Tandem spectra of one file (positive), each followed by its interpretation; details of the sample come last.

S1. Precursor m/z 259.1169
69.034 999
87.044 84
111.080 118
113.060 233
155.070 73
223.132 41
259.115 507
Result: Precursor loses C6H10O4 to 113.060. Small ions: 113.060 C6H9O2+, 111.080 C7H11O+, 87.044 C4H7O2+, 69.034 C4H5O+. Tentative formulas, best first: C12H19O6+ (75% of fragment height). RT = 161 s

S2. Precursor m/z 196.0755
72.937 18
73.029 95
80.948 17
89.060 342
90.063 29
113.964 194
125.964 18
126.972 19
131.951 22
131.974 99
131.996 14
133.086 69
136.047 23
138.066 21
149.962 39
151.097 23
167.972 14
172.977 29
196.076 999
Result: Small ions: 151.097 C6H15O4+, 133.086 C6H13O3+, 89.060 C4H9O2+, 73.029 C3H5O2+. RT = 162 s

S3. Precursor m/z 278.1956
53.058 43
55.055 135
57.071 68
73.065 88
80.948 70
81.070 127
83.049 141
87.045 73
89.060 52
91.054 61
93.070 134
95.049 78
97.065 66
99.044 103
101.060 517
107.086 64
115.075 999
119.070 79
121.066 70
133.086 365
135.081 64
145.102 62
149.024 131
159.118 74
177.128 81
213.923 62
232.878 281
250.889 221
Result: Small ions: 133.086 C6H13O3+, 119.070 C5H11O3+, 115.075 C6H11O2+, 107.086 C8H11+, 101.060 C5H9O2+, 93.070 C7H9+, 89.060 C4H9O2+, 87.045 C4H7O2+, 81.070 C6H9+, 73.065 C4H9O+, 55.055 C4H7+. Tentative formulas, best first: C13H28NO5+ (74% of fragment height). RT = 166 s

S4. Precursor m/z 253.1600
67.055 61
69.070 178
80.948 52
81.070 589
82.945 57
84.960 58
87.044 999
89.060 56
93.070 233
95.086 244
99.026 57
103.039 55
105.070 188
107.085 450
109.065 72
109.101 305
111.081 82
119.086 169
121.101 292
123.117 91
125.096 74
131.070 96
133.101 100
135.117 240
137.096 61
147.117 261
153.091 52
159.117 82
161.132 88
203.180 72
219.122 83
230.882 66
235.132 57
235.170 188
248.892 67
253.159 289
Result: Small ions: 161.132 C12H17+, 159.117 C12H15+, 147.117 C11H15+, 135.117 C10H15+, 133.101 C10H13+, 121.101 C9H13+, 119.086 C9H11+, 109.101 C8H13+, 109.065 C7H9O+, 107.085 C8H11+, 105.070 C8H9+, 95.086 C7H11+, 93.070 C7H9+, 89.060 C4H9O2+, 81.070 C6H9+, 69.070 C5H9+, 67.055 C5H7+. RT = 173 s

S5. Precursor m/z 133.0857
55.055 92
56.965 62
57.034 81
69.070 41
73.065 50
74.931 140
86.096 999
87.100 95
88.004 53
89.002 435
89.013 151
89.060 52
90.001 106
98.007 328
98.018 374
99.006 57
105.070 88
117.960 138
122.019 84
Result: Small ions: 89.060 C4H9O2+, 73.065 C4H9O+, 57.034 C3H5O+, 55.055 C4H7+. RT = 193 s

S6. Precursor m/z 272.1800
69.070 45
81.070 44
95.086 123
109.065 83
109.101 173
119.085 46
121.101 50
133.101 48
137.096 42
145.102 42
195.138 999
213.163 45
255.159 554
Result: Small ions: 109.101 C8H13+, 109.065 C7H9O+, 95.086 C7H11+. RT = 204 s

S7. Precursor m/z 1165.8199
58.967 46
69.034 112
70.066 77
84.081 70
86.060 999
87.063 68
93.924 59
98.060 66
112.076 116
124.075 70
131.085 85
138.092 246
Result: Small ions: 138.092 C8H12NO+, 131.085 C10H11+, 112.076 C6H10NO+, 98.060 C5H8NO+, 86.060 C4H8NO+, 84.081 C5H10N+, 70.066 C4H8N+, 69.034 C4H5O+. RT = 206 s

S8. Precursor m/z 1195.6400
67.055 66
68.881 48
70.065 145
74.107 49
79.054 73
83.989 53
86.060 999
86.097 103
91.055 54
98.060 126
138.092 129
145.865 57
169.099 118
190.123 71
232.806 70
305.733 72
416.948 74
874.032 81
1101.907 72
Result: Small ions: 138.092 C8H12NO+, 98.060 C5H8NO+, 91.055 C7H7+, 86.097 C5H12N+, 86.060 C4H8NO+, 79.054 C6H7+, 70.065 C4H8N+, 67.055 C5H7+. RT = 208 s

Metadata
Source given for the study: environmental samples
MS platform: Q Exactive
Preparation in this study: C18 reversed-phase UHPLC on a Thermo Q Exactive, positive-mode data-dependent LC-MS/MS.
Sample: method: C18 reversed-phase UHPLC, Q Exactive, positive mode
Project: EMP 500 Metabolomics
Tags: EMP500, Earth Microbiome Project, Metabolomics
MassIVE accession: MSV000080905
